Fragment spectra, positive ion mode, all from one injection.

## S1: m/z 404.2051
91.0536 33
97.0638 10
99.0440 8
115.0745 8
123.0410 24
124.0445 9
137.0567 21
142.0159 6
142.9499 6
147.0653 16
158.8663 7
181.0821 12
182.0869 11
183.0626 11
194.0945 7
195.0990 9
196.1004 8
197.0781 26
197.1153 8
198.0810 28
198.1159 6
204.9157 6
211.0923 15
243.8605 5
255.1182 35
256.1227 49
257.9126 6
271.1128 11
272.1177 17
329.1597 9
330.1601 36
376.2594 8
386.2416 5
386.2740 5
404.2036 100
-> Small ions: 99.0440 C5H7O2+, 91.0536 C7H7+. Possible markers: 91.0536 (benzyl or tropylium). No formula scored well. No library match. tR 299 s.

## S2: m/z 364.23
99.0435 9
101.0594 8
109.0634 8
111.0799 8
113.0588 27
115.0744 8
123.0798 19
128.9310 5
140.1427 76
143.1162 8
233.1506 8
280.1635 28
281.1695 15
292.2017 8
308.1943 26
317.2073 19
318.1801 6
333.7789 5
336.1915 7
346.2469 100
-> Small ions: 140.1427 C9H18N+, 101.0594 C5H9O2+. No formula scored well. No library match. tR 330 s.

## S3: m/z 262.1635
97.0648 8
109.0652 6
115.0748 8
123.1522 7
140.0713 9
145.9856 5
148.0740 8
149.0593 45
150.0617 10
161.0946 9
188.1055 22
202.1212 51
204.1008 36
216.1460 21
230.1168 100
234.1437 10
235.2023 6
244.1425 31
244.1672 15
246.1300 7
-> Small ions: 115.0748 C6H11O2+, 97.0648 C6H9O+. No formula scored well. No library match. tR 301 s.

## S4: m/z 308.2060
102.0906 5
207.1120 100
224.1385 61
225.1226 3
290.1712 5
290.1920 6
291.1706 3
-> No formula scored well. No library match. tR 341 s.

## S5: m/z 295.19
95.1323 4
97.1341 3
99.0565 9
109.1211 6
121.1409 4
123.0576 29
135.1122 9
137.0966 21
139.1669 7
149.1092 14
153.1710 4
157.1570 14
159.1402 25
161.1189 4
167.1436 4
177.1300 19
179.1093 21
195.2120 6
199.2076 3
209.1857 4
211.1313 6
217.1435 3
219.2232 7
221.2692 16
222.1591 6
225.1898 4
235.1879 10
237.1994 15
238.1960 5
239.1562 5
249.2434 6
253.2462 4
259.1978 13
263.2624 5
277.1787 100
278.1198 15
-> Small ions: 135.1122 C5H15N2O2+. No formula scored well. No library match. tR 306 s.

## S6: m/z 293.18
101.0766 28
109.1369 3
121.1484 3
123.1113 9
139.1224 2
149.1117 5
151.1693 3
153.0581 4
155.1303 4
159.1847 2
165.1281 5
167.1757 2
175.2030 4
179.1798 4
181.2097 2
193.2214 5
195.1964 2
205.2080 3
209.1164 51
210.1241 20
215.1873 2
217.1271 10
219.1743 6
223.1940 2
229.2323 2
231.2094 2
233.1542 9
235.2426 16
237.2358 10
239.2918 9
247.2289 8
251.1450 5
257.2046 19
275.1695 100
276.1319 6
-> No formula scored well. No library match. tR 364 s.

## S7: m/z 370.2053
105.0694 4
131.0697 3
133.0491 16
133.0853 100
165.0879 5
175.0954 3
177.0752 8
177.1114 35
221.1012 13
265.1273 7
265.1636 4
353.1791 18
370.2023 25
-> Small ions: 133.0853 C6H13O3+. Possible markers: 133.0853 (polyethylene glycol unit). No formula scored well. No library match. tR 294 s.

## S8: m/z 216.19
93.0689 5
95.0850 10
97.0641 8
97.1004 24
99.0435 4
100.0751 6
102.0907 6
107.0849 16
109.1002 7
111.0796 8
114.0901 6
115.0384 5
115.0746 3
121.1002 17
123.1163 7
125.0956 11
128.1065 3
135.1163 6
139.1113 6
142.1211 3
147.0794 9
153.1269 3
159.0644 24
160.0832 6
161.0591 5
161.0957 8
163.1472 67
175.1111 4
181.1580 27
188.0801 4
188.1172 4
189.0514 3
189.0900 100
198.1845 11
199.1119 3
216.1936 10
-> No formula scored well. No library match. tR 354 s.

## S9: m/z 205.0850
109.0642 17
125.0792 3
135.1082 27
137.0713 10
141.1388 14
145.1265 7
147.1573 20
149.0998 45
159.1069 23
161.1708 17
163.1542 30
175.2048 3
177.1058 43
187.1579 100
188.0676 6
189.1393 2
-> No formula scored well. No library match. tR 353 s.

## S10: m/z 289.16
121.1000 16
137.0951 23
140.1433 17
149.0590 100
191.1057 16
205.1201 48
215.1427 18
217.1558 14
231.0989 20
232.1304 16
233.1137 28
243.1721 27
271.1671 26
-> Small ions: 121.1000 C9H13+. No formula scored well. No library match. tR 295 s.

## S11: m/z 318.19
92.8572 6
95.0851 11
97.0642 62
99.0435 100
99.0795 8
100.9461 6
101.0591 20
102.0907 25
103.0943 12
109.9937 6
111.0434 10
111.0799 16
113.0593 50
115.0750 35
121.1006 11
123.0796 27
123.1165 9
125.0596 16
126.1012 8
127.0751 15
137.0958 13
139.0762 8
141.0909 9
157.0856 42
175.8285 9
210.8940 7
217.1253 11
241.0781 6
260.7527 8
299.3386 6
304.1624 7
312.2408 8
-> Small ions: 157.0856 C8H13O3+, 141.0909 C8H13O2+, 137.0958 C9H13O+, 127.0751 C7H11O2+, 125.0596 C7H9O2+, 123.1165 C9H15+, 121.1006 C9H13+, 115.0750 C6H11O2+, 113.0593 C6H9O2+, 95.0851 C7H11+. No formula scored well. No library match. tR 322 s.

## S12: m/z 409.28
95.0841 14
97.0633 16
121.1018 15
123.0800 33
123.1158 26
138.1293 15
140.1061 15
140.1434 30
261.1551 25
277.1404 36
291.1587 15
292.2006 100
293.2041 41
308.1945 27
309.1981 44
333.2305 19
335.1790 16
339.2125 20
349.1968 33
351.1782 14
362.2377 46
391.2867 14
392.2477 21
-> Small ions: 140.1434 C9H18N+, 123.1158 C9H15+, 123.0800 C8H11O+. No formula scored well. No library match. tR 340 s.

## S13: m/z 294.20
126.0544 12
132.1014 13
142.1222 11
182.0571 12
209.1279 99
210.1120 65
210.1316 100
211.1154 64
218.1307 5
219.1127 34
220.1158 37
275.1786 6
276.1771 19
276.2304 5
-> Small ions: 142.1222 C8H16NO+, 132.1014 C6H14NO2+. No formula scored well. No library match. tR 341 s.

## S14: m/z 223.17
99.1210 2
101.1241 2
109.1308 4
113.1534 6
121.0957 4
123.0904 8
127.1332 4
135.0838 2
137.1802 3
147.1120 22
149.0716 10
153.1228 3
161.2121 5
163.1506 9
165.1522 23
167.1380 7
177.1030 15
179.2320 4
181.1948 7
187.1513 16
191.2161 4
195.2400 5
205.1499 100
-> No formula scored well. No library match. tR 361 s.

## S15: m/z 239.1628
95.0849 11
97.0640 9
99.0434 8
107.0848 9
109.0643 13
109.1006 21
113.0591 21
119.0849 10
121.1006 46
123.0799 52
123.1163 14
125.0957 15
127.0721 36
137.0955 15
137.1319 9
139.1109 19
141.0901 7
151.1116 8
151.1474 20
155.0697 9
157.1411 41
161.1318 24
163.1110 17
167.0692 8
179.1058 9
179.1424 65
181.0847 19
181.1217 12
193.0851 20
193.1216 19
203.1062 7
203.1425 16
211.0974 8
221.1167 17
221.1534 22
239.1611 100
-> Small ions: 161.1318 C12H17+, 155.0697 C8H11O3+, 151.1474 C11H19+, 151.1116 C10H15O+, 137.1319 C10H17+, 137.0955 C9H13O+, 125.0957 C8H13O+, 123.1163 C9H15+, 121.1006 C9H13+, 119.0849 C9H11+, 109.1006 C8H13+, 109.0643 C7H9O+, 107.0848 C8H11+, 95.0849 C7H11+. No formula scored well. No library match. tR 329 s.

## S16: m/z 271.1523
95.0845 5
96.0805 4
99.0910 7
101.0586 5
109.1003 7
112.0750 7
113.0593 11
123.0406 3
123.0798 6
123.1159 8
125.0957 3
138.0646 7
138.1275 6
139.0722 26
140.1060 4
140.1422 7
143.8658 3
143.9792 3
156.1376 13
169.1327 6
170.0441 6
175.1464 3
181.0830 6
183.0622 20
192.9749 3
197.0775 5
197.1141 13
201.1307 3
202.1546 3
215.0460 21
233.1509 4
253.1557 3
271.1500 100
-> Small ions: 140.1422 C9H18N+, 138.1275 C9H16N+, 125.0957 C8H13O+, 123.1159 C9H15+, 113.0593 C6H9O2+, 109.1003 C8H13+, 99.0910 C5H11N2+, 96.0805 C6H10N+, 95.0845 C7H11+. No formula scored well. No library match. tR 301 s.

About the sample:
Organism: Homo sapiens
Instrument: LTQ Orbitrap Velos
Time: 24 h
Material: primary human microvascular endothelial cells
Treatment: mock infection
Method: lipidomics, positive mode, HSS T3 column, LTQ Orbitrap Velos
Extract: MPLEx chloroform phase (lipids)
Project: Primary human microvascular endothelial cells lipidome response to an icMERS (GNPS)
Tags: omics, lipidomics, MERS-CoV
